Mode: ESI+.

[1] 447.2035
Small (0-10%):
383.203 379.202 329.156 296.129 [C18H18NO3+] 295.181 269.164 252.138 [C17H18NO+] 241.132 240.138 [C16H18NO+] 215.118 [C13H15N2O+] 212.107 [C14H14NO+] 200.107 [C13H14NO+] 199.099 [C10H16ClN2+] 160.076 [C10H10NO+] 155.070 [C8H11O3+] 98.097 [C6H12N+] 95.049 [C6H7O+] 75.044 [C3H7O2+]
Large (10-100%):
447.205 [precursor] 412.231 411.228 [C24H31N2O4+ loss of HCl] 382.201 [C23H28NO4+ loss of CH4ClN] 368.185 [C22H26NO4+ loss of C2H6ClN] 328.154 [C19H22NO4+] 188.107 [C12H14NO+] 186.091 [C12H12NO+] 174.091 [C11H12NO+]
Assignment: Ion formula probably C24H32ClN2O4+. Estimated probability 0.75. tR 1329 s.

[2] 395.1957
Small (0-10%):
393.183 382.187 [C22H26N2O4+•] 380.173 [C22H24N2O4+•] 380.130 379.125 377.150 365.186 [C22H25N2O3+ loss of CH2O] 363.170 [C22H23N2O3+ loss of CH4O] 362.118 361.119 349.155 [C21H21N2O3+ loss of C2H6O] 333.123 [C20H17N2O3+ loss of C3H10O] 331.146 [C21H19N2O2+ loss of C2H8O2] 305.128 [C19H17N2O2+ loss of C4H10O2] 279.149 [C18H19N2O+] 265.134 [C17H17N2O+] 251.118 [C16H15N2O+] 237.100 [C12H15NO4+•] 236.128 [C13H18NO3+] 224.128 [C12H18NO3+] 212.094 [C13H12N2O+•] 211.087 [C13H11N2O+] 186.091 [C12H12NO+]
Large (10-100%):
395.197 [precursor] 381.180 [C22H25N2O4+ loss of CH2] 281.165 [C18H21N2O+] 227.118 [C14H15N2O+] 174.091 [C11H12NO+]
Assignment: Ion C23H27N2O4+, likely [M+H]+ of C23H26N2O4; structure open. Estimated probability 0.86. tR 1329 s.

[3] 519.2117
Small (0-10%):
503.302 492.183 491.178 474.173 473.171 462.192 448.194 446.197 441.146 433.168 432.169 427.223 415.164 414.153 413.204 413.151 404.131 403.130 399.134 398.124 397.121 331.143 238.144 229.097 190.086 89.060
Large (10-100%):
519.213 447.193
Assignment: Neutral losses: C2H6O to 473.171. Small ions: 89.060 C4H9O2+. Commonly read as 89.060 (polyethylene glycol unit), though other structures fit. No confident formula. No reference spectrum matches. tR 1330 s.

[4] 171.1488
Small (0-10%):
88.953 55.055 [C4H7+]
Large (10-100%):
171.149 [precursor] 89.071 [C3H9N2O+ loss of C6H10] 83.086 [C6H11+ loss of C3H8N2O] 72.045 [C3H6NO+ loss of C6H13N]
Assignment: Ion C9H19N2O+, likely [M+H]+ of C9H18N2O; structure open. Estimated probability 0.89. tR 1331 s.
Chance of each structure for C9H18N2O [M+H]+: 3-Cyclohexyl-1,1-dimethylurea, CN(C)C(=O)NC1CCCCC1 (0.14) | none of these (0.86)

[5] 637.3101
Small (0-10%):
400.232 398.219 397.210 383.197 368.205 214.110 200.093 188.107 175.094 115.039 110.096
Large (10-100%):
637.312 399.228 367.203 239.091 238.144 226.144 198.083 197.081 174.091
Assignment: Small ions: 115.039 C5H7O3+, 110.096 C7H12N+. No confident formula. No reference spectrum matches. tR 1332 s.

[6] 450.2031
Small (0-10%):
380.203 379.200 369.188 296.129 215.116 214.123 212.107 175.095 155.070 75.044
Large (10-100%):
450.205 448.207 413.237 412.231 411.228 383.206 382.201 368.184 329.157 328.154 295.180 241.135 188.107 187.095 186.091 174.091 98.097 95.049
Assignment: Small ions: 98.097 C6H12N+, 95.049 C6H7O+, 75.044 C3H7O2+. No confident formula. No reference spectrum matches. tR 1332 s.

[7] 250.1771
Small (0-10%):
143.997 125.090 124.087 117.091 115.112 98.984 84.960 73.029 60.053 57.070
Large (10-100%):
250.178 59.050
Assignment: Small ions: 73.029 C3H5O2+, 59.050 C3H7O+, 57.070 C4H9+. No confident formula. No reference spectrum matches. tR 1333 s.

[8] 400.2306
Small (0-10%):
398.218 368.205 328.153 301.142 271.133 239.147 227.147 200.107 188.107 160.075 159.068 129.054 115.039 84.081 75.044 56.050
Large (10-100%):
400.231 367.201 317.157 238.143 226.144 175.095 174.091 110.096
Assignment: Likely Mitragynine, CCC1CN2CCc3c([nH]c4cccc(OC)c34)C2CC1C(=COC)C(=O)OC (C23H30N2O4, [M+H]+). What was isolated is the M+1 isotope of that ion. Estimated probability 0.81. tR 1333 s.

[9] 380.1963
Small (0-10%):
352.154 332.139 [C20H18N3O2+ loss of C2H8O] 304.152 220.097 [C12H14NO3+] 208.097 [C11H14NO3+]
Large (10-100%):
380.197 [precursor] 349.174 348.170 [C21H22N3O2+ loss of CH4O] 303.149 [C20H19N2O+ loss of C2H7NO2] 201.102 [C12H13N2O+] 174.091 [C11H12NO+]
Assignment: Ion C22H26N3O3+, likely [M+H]+ of C22H25N3O3; structure open. A better scan would help confirm this. Estimated probability 0.86. tR 1334 s.

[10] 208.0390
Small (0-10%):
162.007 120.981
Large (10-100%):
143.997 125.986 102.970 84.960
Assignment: Likely calcium adduct ion: CaC7H10N3O2+. Estimated probability 0.80. tR 1336 s.

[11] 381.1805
Small (0-10%):
379.163 332.137 304.150 303.149 [C20H19N2O+ loss of C2H6O3] 206.081 [C11H12NO3+] 188.070 [C11H10NO2+] 186.091 [C12H12NO+] 160.076 [C10H10NO+] 147.044 [C9H7O2+]
Large (10-100%):
381.180 [precursor] 352.154 [C21H22NO4+ loss of CH3N] 349.178 348.170 220.097 [C12H14NO3+] 208.096 [C11H14NO3+] 201.102 [C12H13N2O+] 179.070 [C10H11O3+] 175.095 174.091 [C11H12NO+]
Assignment: Ion formula probably C22H25N2O4+. May be an in-source fragment. Estimated probability 0.85. tR 1337 s.

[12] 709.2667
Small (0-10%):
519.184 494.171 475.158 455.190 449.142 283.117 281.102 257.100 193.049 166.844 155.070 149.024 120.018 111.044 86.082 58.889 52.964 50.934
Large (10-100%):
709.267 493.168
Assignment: Small ions: 111.044 C6H7O2+. Ranked ion formulas (unconfirmed): C32H46NaO16+ (79% of fragment height). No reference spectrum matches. tR 1342 s.

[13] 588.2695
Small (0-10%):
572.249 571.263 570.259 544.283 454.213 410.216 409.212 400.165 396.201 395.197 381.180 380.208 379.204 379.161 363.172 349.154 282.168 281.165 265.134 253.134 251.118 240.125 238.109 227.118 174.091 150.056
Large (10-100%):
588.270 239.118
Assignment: Neutral losses: H2O to 570.259, CO2 to 544.283. Ranked ion formulas (unconfirmed): C33H38N3O7+ (96% of fragment height). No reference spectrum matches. tR 1343 s.

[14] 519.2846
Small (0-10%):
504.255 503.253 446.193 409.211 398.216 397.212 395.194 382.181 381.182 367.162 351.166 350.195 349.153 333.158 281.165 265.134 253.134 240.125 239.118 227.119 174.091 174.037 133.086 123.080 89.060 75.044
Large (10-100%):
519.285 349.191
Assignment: Small ions: 89.060 C4H9O2+, 75.044 C3H7O2+. Commonly read as 89.060 (polyethylene glycol unit), though other structures fit. No confident formula. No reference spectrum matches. tR 1343 s.

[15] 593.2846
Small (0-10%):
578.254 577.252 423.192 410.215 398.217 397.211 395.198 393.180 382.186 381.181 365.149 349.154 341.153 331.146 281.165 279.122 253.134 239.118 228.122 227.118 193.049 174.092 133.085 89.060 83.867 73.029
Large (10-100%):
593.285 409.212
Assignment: Small ions: 89.060 C4H9O2+, 73.029 C3H5O2+. Commonly read as 89.060 (polyethylene glycol unit), though other structures fit. No confident formula. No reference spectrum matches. tR 1344 s.

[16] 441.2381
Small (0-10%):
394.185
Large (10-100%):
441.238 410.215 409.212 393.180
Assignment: Neutral losses: CH4O to 409.212. Ranked ion formulas (unconfirmed): C25H33N2O5+ (70% of fragment height). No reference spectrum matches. tR 1345 s.

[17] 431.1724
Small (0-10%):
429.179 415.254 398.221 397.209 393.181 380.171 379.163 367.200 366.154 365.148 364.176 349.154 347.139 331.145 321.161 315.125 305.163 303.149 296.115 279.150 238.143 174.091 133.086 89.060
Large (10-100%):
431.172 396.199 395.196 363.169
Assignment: Neutral losses: HCl to 395.196. Small ions: 89.060 C4H9O2+. No confident formula. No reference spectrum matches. tR 1347 s.

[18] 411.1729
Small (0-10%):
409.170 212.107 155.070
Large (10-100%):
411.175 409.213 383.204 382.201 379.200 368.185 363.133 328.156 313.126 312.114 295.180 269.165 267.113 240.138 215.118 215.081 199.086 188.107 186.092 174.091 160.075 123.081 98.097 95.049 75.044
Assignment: Small ions: 123.081 C8H11O+, 98.097 C6H12N+, 95.049 C6H7O+, 75.044 C3H7O2+. No confident formula. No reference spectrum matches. tR 1348 s.

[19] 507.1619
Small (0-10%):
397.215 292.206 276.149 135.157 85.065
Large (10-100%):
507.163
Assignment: Composition C23H32KO10+; not identified further. Another ion of the same compound would help confirm this. tR 1348 s.

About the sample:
Source: Mitragyna speciosa
Instrument: Q Exactive Plus
Material: leaf
Strain: red vein
Method: positive mode, Q Exactive Plus
Project: Mitragyna speciosa alkaloid fraction from MeOH crude extract
